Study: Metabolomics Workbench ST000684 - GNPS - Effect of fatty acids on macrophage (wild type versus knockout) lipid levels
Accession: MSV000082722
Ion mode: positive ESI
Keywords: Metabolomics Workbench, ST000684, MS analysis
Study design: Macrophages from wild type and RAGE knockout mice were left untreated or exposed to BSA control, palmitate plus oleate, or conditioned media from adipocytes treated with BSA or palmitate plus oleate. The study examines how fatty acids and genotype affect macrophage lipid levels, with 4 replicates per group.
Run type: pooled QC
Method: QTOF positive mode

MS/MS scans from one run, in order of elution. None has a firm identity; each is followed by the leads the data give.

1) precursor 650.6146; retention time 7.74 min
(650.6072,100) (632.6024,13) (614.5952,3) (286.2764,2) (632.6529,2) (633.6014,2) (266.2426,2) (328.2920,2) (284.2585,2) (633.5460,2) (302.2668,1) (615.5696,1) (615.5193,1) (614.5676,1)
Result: Neutral losses: H2O to 632.6024, 2 H2O to 614.5952.

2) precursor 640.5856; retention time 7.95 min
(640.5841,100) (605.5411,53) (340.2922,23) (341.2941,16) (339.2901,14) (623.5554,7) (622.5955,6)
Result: Ion formula C39H78NO5+; adduct and structure open.

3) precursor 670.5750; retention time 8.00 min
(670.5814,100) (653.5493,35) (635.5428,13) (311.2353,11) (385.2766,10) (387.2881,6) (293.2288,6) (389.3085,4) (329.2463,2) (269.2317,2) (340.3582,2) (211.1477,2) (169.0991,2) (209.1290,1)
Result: Likely formula C43H72O4 ([M+NH4]+, ion C43H76NO4+). Class: Glycerolipids. (p = 0.84).
Peaks:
211.1477: C16H19+
311.2353: C22H31O+
329.2463: C22H33O2+
340.3582: C22H46NO+
387.2881: C25H39O3+
635.5428: C43H71O3+ (H2O + NH3 lost)
653.5493: C43H73O4+ (NH3 lost)
670.5814: C43H76NO4+ precursor

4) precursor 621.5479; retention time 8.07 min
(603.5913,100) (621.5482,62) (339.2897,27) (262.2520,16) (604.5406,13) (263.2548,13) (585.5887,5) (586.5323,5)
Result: Ion formula probably C39H73O5+. Much of the strong signal is not assigned to this ion.

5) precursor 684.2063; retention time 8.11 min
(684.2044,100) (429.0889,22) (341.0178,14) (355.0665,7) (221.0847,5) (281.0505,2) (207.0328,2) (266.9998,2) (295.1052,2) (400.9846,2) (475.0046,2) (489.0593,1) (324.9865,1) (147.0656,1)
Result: Likely siloxane background ion. (p = 0.95)

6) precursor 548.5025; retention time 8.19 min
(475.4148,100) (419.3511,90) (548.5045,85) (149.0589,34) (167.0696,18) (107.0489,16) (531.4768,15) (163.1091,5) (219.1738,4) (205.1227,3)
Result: [M+NH4]+ of C35H62O3; probably Irganox 1076, CCCCCCCCCCCCCCCCCCOC(=O)CCc1cc(C(C)(C)C)c(O)c(C(C)(C)C)c1 or a near isomer. Class: Fatty Acyls. (p = 0.77).
Peaks:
107.0489: C7H7O+
149.0589: C9H9O2+
167.0696: C9H11O3+
419.3511: C27H47O3+
475.4148: C31H55O3+ (C4H11N lost)
531.4768: C35H63O3+ (NH3 lost)
548.5045: C35H66NO3+ precursor
Ranked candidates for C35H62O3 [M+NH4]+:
Irganox 1076, CCCCCCCCCCCCCCCCCCOC(=O)CCc1cc(C(C)(C)C)c(O)c(C(C)(C)C)c1, p=0.77
octadecyl 3-(2,3-ditert-butyl-4-hydroxyphenyl)propanoate, CCCCCCCCCCCCCCCCCCOC(=O)CCc1ccc(O)c(C(C)(C)C)c1C(C)(C)C, p=0.03
other, p=0.20

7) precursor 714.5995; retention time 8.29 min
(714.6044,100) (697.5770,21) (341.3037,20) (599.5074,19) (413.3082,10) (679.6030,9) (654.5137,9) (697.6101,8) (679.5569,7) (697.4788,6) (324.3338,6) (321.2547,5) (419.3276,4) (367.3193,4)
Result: Ion formula probably C45H80NO5+. A better scan would help confirm this.

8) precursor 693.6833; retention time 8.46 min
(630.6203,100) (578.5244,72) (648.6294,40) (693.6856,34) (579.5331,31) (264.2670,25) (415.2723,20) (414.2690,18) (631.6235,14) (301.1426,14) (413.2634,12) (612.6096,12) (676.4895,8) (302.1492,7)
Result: Likely inorganic or metal-containing ion. (p = 0.80)
